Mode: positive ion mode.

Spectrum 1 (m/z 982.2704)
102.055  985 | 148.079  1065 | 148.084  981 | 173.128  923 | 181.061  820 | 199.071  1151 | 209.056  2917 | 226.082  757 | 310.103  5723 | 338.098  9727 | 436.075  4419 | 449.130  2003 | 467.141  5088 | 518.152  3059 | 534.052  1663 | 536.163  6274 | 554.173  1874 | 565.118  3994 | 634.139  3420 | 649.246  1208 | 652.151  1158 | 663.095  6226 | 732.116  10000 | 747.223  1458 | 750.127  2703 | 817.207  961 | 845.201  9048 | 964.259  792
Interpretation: Low-mass fragments fit 173.128 C8H17N2O2+, 102.055 C4H8NO2+. RT 9.5 min.

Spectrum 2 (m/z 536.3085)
86.096  120 | 98.060  221 | 126.055  200 | 183.113  216 | 195.113  221 | 229.155  3491 C11H21N2O3+ | 308.160  319 | 326.207  10000 C16H28N3O4+
Interpretation: Tentative composition C26H42N5O7+. (p = 0.68). RT 9.5 min.

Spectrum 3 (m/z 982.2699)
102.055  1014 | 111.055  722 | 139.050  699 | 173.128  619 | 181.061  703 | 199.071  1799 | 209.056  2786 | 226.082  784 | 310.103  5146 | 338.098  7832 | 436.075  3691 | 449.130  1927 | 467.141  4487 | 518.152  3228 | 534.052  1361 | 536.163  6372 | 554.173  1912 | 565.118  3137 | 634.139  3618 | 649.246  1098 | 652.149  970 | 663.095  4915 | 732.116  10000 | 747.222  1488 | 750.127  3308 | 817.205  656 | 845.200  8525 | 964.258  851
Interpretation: Low-mass fragments fit 173.128 C8H17N2O2+, 139.050 C6H7N2O2+, 111.055 C5H7N2O+, 102.055 C4H8NO2+. RT 9.5 min.

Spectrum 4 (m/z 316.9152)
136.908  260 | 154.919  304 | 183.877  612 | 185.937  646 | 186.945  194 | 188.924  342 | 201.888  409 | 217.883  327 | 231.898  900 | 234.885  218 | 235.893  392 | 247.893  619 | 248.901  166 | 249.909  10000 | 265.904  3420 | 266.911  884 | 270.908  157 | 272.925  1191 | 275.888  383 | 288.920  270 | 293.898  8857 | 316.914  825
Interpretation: Reads as inorganic or metal-containing ion. (p = 0.80). RT 9.5 min.

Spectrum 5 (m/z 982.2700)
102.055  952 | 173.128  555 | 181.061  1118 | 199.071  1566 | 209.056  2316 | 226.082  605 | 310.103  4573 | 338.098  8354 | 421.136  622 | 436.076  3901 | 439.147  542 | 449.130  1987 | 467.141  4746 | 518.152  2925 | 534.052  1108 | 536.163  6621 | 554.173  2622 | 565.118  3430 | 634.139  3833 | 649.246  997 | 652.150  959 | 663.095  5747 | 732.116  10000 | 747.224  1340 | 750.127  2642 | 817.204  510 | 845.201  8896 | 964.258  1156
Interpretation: Neutral losses: H2O to 964.258. Low-mass fragments fit 173.128 C8H17N2O2+, 102.055 C4H8NO2+. RT 9.6 min.

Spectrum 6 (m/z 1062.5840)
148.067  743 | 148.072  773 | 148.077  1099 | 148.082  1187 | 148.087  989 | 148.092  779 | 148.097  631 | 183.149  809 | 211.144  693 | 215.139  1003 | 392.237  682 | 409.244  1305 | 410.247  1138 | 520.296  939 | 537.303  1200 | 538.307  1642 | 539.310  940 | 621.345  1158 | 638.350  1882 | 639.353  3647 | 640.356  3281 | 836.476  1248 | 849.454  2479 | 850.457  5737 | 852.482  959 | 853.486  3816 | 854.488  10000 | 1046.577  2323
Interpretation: No annotation. RT 9.6 min.

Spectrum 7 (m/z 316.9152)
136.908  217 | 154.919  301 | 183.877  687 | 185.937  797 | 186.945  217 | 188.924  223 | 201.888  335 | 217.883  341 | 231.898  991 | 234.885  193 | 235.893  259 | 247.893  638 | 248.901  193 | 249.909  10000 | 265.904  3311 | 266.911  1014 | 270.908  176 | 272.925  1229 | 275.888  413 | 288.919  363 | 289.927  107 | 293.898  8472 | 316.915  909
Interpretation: Reads as inorganic or metal-containing ion. (p = 0.80). RT 9.6 min.

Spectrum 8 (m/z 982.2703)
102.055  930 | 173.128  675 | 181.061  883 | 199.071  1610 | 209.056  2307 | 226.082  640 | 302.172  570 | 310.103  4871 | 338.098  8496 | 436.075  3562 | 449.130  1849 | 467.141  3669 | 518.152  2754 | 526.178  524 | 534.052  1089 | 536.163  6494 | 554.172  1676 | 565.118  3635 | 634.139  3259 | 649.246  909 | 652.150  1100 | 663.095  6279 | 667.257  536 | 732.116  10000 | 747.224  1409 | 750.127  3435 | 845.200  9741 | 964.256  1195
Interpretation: Low-mass fragments fit 173.128 C8H17N2O2+, 102.055 C4H8NO2+. RT 9.6 min.

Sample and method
Sample origin: Escherichia coli
Instrument: Orbitrap Fusion Lumos
Study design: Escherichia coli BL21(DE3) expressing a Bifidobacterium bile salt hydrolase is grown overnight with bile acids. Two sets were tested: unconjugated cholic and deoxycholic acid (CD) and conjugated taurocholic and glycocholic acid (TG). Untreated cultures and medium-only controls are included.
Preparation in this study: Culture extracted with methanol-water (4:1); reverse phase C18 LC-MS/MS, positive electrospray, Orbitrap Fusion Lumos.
Extract: methanol-water (4:1)
Bile acid set: unconjugated (CD)
Treatment: untreated
Genotype: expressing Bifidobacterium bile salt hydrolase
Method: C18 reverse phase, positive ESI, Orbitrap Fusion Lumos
Strain: BL21(DE3)
Material: bacterial culture
Study: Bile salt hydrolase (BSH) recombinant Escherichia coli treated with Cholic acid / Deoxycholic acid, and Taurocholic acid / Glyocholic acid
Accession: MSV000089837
